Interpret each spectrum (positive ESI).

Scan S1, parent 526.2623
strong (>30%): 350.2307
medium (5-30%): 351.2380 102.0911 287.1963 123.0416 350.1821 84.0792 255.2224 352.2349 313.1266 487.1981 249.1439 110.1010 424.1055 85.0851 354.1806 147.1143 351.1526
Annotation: Mass differences fit C6H8O6 to 350.2307. Ion formula probably C26H40NO10+. A better scan would help confirm this. Confidence 0.77. It comes off at 3.9 min.

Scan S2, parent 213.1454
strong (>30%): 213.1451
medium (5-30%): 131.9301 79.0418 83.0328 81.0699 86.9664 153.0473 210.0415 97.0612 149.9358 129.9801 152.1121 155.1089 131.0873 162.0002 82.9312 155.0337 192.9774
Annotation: Formula: undetermined. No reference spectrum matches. It comes off at 3.9 min.

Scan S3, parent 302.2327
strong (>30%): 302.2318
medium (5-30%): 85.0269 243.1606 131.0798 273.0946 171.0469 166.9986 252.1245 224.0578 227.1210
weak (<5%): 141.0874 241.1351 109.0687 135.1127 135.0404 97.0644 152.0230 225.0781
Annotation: Composition C16H32NO4+; not identified further. A better scan would help confirm this. It comes off at 3.9 min.

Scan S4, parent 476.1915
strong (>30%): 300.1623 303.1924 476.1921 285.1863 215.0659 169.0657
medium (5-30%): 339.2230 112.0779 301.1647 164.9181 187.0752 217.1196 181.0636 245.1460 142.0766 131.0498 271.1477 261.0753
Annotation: Ion formula probably C24H30NO9+. A better scan would help confirm this. It comes off at 4.0 min.

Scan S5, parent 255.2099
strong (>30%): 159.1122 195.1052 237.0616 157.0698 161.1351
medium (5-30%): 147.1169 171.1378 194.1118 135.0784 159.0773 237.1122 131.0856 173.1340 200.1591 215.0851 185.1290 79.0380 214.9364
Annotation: Fragments with one fitting formula: 147.1169 C11H15+, 131.0856 C10H11+. Formula: undetermined. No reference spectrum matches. It comes off at 4.0 min.

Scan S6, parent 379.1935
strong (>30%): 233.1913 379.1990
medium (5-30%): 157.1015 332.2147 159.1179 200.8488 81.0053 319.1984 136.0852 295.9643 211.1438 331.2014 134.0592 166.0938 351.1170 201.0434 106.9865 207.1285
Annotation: Formula: undetermined. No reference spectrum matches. It comes off at 4.0 min.

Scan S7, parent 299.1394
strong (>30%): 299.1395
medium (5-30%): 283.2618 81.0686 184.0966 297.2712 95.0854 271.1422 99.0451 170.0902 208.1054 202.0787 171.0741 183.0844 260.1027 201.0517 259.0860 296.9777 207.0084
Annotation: Ion formula probably C17H19N2O3+. A better scan would help confirm this. It comes off at 4.0 min.

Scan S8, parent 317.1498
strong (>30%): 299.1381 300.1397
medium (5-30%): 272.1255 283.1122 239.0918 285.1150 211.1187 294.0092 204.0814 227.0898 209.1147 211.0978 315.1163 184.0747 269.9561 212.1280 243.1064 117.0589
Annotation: Mass differences fit H2O to 299.1381. Ion formula probably C17H21N2O4+. It comes off at 4.0 min.

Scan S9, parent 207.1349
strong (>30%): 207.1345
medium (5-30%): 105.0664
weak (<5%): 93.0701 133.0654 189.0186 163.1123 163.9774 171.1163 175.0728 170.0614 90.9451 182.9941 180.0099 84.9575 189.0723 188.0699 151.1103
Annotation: Ion formula probably C11H20NaO2+. This ion alone may not settle the call. It comes off at 4.0 min.

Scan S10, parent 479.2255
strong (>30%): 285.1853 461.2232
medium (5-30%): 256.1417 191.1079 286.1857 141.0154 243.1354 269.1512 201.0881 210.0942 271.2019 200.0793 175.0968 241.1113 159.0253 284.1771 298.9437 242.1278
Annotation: Ion formula probably C25H35O9+. A better scan would help confirm this. Some main peaks are unassigned, so the spectrum may be mixed. It comes off at 4.0 min.

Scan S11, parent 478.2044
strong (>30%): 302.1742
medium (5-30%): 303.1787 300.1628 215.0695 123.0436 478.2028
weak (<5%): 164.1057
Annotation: Ion formula probably C24H32NO9+. Confidence 0.79. It comes off at 4.1 min.

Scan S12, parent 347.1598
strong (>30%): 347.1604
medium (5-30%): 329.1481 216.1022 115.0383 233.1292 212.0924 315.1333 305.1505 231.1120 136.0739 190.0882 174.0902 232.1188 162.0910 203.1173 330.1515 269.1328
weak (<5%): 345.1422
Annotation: Mass differences fit H2O to 329.1481, CH4O to 315.1333. Ion C18H23N2O5+, likely [M+H]+ of C18H22N2O5; structure open. Confidence 0.80. It comes off at 4.1 min.
Candidates for C18H22N2O5 [M+H]+, with the chance of each: CCOC(=O)C(Cc1c[nH]c2ccccc12)NC(=O)CCC(=O)OC: 8%; C=C(C)CN1C(=O)C(C)Oc2cc(NC(=O)CCC(=O)OC)ccc21: 5%; not listed: 87%

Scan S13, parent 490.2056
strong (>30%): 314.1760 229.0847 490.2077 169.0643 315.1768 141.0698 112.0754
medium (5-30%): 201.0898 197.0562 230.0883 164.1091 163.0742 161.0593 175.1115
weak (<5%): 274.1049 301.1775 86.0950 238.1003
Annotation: Ion C25H32NO9+, likely [M+H]+ of C25H31NO9; structure open. Confidence 0.83. It comes off at 4.1 min.
Candidates for C25H31NO9 [M+H]+, with the chance of each: COc1cc(C=CC=CC=CC(=O)N2CCCCC2)ccc1OC1OC(C(=O)O)C(O)C(O)C1O (in silico): 12%; not listed: 88%

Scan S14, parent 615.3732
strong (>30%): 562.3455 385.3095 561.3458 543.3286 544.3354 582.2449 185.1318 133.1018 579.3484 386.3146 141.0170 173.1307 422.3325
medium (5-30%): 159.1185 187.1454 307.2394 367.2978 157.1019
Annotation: Mass differences fit 2 H2O to 579.3484. Composition C32H55O11+; not identified further. It comes off at 4.2 min.

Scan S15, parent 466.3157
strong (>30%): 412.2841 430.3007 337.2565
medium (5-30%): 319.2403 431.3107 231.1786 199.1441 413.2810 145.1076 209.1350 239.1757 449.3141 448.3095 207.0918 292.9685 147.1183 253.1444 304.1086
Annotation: Mass differences fit 3 H2O to 412.2841. Tentatively glycocholic acid, CC(CCC(=O)NCC(=O)O)C1CCC2C3C(O)CC4CC(O)CCC4(C)C3CC(O)C12C or a related isomer (C26H43NO6, [M+H]+). It comes off at 4.2 min.

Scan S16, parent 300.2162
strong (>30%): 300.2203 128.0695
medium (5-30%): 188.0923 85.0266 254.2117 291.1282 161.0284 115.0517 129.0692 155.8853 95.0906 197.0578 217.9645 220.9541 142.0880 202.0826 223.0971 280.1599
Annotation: Formula: undetermined. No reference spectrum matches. It comes off at 4.3 min.

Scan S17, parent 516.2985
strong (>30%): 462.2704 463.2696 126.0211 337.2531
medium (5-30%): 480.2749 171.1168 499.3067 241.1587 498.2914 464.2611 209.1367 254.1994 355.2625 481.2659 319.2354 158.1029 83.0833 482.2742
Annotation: Mass differences fit 2 H2O to 480.2749. Composition C26H46NO7S+; not identified further. Likely class: Steroids and steroid derivatives. Confidence 1.00. It comes off at 4.3 min.

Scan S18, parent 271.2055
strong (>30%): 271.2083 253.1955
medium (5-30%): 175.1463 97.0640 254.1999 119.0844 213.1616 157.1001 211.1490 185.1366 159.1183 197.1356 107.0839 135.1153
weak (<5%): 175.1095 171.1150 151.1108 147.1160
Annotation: Fragments with one fitting formula: 157.1001 C12H13+, 147.1160 C11H15+, 119.0844 C9H11+. Formula: undetermined. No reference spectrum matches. It comes off at 4.3 min.

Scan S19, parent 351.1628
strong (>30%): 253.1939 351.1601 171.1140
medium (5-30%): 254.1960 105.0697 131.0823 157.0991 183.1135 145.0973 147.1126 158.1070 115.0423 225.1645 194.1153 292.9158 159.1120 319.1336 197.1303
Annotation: Composition C19H27O4S+; not identified further. It comes off at 4.3 min.

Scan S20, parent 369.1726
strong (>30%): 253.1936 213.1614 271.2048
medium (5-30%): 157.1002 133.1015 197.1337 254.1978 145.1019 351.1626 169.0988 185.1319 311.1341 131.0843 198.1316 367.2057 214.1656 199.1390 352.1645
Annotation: Composition C19H29O5S+; not identified further. A better scan would help confirm this. Some main peaks are unassigned, so the spectrum may be mixed. It comes off at 4.3 min.

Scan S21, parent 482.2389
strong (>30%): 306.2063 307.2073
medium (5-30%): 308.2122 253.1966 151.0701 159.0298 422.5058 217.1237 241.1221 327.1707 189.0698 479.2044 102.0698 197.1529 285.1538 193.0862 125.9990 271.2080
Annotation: Mass differences fit C6H8O6 to 306.2063. Formula: undetermined. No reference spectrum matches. It comes off at 4.3 min.

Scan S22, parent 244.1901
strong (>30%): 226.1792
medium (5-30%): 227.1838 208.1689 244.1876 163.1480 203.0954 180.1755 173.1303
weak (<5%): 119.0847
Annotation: Mass differences fit H2O to 226.1792, 2 H2O to 208.1689. Tentatively N-Undecanoylglycine, CCCCCCCCCCC(=O)NCC(=O)O or a related isomer (C13H25NO3, [M+H]+). A better scan would help confirm this. Confidence 0.60. It comes off at 4.4 min.
Candidates for C13H25NO3 [M+H]+, with the chance of each: N-Undecanoylglycine, CCCCCCCCCCC(=O)NCC(=O)O: 46%; not listed: 54%

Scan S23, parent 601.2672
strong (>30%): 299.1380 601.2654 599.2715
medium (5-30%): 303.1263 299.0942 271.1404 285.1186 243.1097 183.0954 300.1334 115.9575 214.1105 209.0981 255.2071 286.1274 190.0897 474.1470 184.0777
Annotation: Ion formula probably C28H42N4NaO7S+. Confidence 0.58. It comes off at 4.4 min.

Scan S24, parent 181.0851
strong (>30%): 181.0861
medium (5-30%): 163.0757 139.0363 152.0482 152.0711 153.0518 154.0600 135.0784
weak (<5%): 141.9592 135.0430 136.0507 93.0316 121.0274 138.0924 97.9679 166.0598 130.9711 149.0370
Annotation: Mass differences fit CH2O2 to 135.0784, C2H6O to 135.0430. Ion formula probably C10H13O3+. It comes off at 4.5 min.

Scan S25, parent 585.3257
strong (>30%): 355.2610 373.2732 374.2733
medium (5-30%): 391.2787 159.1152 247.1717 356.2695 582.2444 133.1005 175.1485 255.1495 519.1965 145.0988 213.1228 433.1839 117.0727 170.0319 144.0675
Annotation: Tentatively Cholic acid glucuronide, CC(CCC(=O)O)C1CCC2C3C(O)CC4CC(OC5OC(C(=O)O)C(O)C(O)C5O)CCC4(C)C3CC(O)C12C or a related isomer (C30H48O11, [M+H]+). It comes off at 4.5 min.

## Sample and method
Sample origin: Homo sapiens
MS platform: maXis 4G
Preparation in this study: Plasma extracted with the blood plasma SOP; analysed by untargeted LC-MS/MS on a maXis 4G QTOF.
Material: blood plasma
Clinical group: liver cirrhosis
Project: Nobel twin study blood plasma
